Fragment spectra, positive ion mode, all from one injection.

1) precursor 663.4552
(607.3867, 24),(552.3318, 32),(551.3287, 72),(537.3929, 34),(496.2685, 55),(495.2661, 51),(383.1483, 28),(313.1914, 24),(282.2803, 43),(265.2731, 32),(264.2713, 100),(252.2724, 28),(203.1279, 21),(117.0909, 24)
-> Composition C42H64O4P+; not identified further. Elutes at 12.8 min.

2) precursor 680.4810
(677.4149, 11),(664.4545, 21),(663.4526, 56) [C42H64O4P+],(609.4038, 10) [C38H58O4P+],(608.3964, 38),(607.3920, 82) [C38H56O4P+],(553.3314, 11),(552.3332, 33),(551.3295, 100) [C34H48O4P+],(497.2729, 7),(496.2677, 21),(495.2679, 67) [C30H40O4P+],(439.2029, 12) [C26H32O4P+],(383.1347, 6)
-> Tentative composition C42H67NO4P+. Class: Organic phosphoric acids and derivatives. Confidence 0.86. Elutes at 12.9 min.

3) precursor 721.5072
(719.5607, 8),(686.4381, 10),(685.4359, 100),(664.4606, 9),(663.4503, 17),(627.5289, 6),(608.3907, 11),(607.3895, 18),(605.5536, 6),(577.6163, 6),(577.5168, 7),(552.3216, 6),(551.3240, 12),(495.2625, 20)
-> Tentative composition C44H70N2O4P+. This ion alone may not settle the call. Some main peaks are unassigned, so the spectrum may be mixed. Elutes at 12.9 min.

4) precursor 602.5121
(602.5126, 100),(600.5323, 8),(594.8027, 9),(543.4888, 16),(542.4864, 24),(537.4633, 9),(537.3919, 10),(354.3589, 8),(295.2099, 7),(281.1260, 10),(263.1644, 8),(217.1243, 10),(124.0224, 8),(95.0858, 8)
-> Tentative composition C36H69NNaO4+. This ion alone may not settle the call. Elutes at 12.9 min.

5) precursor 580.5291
(578.5292, 9),(577.3632, 9),(503.5042, 10),(502.5004, 10) [C34H64NO+],(302.2531, 8),(266.2696, 10),(265.2717, 15),(264.3089, 10),(264.2677, 100) [C18H34N+],(264.1683, 8),(157.1260, 8),(135.1210, 9),(82.0676, 8),(81.0730, 12)
-> Likely formula C36H69NO4 ([M+H]+, ion C36H70NO4+). Confidence 0.81. Elutes at 12.9 min.

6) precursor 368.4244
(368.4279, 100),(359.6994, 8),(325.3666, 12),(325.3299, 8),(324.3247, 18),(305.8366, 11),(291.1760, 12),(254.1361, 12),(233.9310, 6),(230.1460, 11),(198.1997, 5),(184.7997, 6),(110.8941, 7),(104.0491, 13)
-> Tentative composition C25H54N+. A better scan would help confirm this. Elutes at 13.1 min.

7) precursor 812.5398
(749.5082, 9) [C43H74O8P+],(674.6195, 10),(625.4981, 9) [C37H70O5P+],(599.4908, 7),(216.9274, 9),(207.9977, 31),(184.0738, 100) [C5H15NO4P+],(153.1036, 12),(151.1215, 8),(151.1022, 8),(150.1261, 7),(148.0852, 8),(146.9789, 8),(87.8977, 7)
-> A weak lead: PC 36:5;O2, C44H78NO10P, [M+H]+. Confidence 0.57. Elutes at 13.2 min.

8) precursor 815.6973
(738.8389, 11),(681.4958, 10),(677.6456, 15),(666.5811, 11) [C37H81NO6P+],(633.5861, 9),(577.5066, 11) [C32H70N2O4P+],(442.9815, 13),(401.7685, 12),(273.8117, 15),(245.0982, 9),(185.0758, 9),(184.0757, 100) [C12H10NO+],(183.9417, 11),(126.0519, 10)
-> A weak lead: SM 42:1;O2, C47H95N2O6P, [M+H]+. Confidence 0.67. Elutes at 13.4 min.

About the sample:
Study organism: Homo sapiens
Acquired on: maXis
Preparation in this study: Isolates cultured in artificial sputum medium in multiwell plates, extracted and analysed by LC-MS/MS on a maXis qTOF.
Medium: artificial sputum medium
Material: culture
Project: CF Strains ASM Media
